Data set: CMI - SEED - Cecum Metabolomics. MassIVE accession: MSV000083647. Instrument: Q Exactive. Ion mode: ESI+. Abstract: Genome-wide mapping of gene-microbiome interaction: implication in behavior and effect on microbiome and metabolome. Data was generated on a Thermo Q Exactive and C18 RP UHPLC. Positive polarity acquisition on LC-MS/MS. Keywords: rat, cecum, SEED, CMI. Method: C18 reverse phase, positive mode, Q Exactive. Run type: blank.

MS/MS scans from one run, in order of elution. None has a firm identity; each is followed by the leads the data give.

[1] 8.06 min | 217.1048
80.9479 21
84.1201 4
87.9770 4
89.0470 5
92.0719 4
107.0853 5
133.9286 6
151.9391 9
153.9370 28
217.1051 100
Likely inorganic or metal-containing ion. This scan alone may not settle the call. (p = 0.78)

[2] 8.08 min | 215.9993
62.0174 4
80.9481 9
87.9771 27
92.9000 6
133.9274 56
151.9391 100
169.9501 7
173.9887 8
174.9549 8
Likely inorganic or metal-containing ion. (p = 0.80)

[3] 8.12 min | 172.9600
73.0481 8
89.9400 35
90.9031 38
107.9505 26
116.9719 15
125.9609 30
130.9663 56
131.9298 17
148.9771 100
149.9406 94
Likely inorganic or metal-containing ion. (p = 0.80)

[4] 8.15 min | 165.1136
83.0606 68 C4H7N2+
107.0602 16 C6H7N2+
115.9639 24
123.0914 15 C7H11N2+
124.0870 92 C6H10N3+
125.0822 26 C5H9N4+
142.9670 98
147.0913 6
148.0869 71 C8H10N3+
165.1137 100 C8H13N4+ (precursor)
Ion formula probably C8H13N4+. (p = 0.80)

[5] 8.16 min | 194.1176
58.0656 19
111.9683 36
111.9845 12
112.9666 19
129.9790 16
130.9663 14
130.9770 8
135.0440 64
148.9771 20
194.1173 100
Ion C11H16NO2+, likely [M]+ of C11H16NO2; structure open.

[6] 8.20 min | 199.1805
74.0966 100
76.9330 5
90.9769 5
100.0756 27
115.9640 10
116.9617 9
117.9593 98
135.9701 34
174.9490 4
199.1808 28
Ion C11H23N2O+, likely [M+H]+ of C11H22N2O; structure open.

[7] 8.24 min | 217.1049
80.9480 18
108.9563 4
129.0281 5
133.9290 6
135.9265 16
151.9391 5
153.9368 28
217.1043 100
Likely inorganic or metal-containing ion. (p = 0.80)

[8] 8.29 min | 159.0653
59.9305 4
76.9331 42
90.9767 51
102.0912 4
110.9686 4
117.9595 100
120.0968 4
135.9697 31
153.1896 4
Likely inorganic or metal-containing ion. (p = 0.80)

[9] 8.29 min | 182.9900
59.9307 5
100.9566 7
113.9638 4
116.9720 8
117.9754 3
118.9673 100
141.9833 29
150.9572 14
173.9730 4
Likely inorganic or metal-containing ion. (p = 0.80)

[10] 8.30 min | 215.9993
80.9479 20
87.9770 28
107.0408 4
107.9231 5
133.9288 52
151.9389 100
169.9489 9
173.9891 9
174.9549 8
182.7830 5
Likely inorganic or metal-containing ion. (p = 0.80)

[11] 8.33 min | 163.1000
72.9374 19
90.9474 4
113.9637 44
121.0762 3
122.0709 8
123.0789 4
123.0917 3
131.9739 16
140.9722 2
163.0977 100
No confident formula. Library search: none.

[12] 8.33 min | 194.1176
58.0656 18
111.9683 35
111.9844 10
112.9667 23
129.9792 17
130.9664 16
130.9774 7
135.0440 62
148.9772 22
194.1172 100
Ion C11H16NO2+, likely [M]+ of C11H16NO2; structure open.

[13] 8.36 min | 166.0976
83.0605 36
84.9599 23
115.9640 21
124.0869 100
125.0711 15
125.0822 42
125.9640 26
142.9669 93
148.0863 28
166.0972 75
Ion C8H12N3O+, likely [M+H]+ of C8H11N3O; structure open.

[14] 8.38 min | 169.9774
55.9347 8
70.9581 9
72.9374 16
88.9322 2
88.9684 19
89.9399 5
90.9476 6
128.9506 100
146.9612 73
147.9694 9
Likely inorganic or metal-containing ion. (p = 0.80)

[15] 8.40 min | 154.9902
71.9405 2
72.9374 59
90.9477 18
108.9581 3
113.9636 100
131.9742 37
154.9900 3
Likely inorganic or metal-containing ion. (p = 0.80)

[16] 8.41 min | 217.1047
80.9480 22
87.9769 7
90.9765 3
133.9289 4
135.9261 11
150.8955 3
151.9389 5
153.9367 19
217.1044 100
Likely inorganic or metal-containing ion. (p = 0.80)

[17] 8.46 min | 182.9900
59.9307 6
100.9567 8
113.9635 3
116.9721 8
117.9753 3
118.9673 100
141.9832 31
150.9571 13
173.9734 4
Likely inorganic or metal-containing ion. (p = 0.80)

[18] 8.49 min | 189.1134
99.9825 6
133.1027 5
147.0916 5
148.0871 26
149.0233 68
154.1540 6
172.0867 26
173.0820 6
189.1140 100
The ion is C10H13N4+.

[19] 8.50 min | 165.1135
83.0604 74 C4H7N2+
107.0602 15 C6H7N2+
113.9638 11
115.9642 19
124.0869 89 C6H10N3+
125.0711 11
125.0819 26 C5H9N4+
142.9669 88
148.0868 70 C8H10N3+
165.1136 100 C8H13N4+ (precursor)
Ion formula probably C8H13N4+. (p = 0.80)

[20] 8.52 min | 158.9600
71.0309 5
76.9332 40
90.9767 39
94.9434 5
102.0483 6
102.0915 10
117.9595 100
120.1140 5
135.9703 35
Likely inorganic or metal-containing ion. (p = 0.80)

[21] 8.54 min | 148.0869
64.9277 1
66.0341 2 C4H4N+
67.0297 1 C3H3N2+
80.0496 2 C5H6N+
107.0603 6 C6H7N2+
121.0283 6
121.0759 5 C7H9N2+
123.9647 2
124.9676 2
148.0868 100 C8H10N3+ (precursor)
The ion is C8H10N3+. (p = 1.00)

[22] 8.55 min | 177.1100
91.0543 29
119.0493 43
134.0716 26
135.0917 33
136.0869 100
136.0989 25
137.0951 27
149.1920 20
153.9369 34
No confident formula. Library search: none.

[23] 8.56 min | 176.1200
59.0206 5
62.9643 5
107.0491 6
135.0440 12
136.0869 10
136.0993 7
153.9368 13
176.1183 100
Ion C10H14N3+, likely [M+H]+ of C10H13N3; structure open.

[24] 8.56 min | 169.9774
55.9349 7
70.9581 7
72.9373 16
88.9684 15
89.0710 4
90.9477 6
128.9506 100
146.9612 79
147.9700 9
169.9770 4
Likely inorganic or metal-containing ion. (p = 0.80)

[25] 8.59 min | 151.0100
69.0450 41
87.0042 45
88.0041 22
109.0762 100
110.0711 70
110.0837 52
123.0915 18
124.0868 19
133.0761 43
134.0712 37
No confident formula. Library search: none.

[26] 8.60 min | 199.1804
59.9295 5
74.0966 100 C4H12N+
83.0856 7 C6H11+
90.9765 12
100.0756 39 C5H10NO+
117.9592 80
134.9721 7
135.9702 22
199.1800 26 C11H23N2O+ (precursor)
Ion C11H23N2O+, likely [M+H]+ of C11H22N2O; structure open. Likely class: Organic carbonic acids and derivatives. (p = 0.76).
Structure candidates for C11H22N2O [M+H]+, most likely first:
49% 3-cyclohexyl-1,1-diethylurea, CCN(CC)C(=O)NC1CCCCC1
51% other

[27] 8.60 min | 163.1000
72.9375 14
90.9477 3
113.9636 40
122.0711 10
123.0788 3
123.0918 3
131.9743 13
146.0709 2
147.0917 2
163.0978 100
No confident formula. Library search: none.

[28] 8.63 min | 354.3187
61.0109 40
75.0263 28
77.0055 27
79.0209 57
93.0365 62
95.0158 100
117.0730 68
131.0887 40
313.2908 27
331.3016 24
No confident formula. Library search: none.

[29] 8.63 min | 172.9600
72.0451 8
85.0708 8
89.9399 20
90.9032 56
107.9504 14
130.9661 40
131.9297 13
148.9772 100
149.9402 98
Likely inorganic or metal-containing ion. (p = 0.80)

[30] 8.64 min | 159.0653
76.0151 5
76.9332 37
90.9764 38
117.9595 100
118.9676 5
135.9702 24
Likely inorganic or metal-containing ion. (p = 0.80)
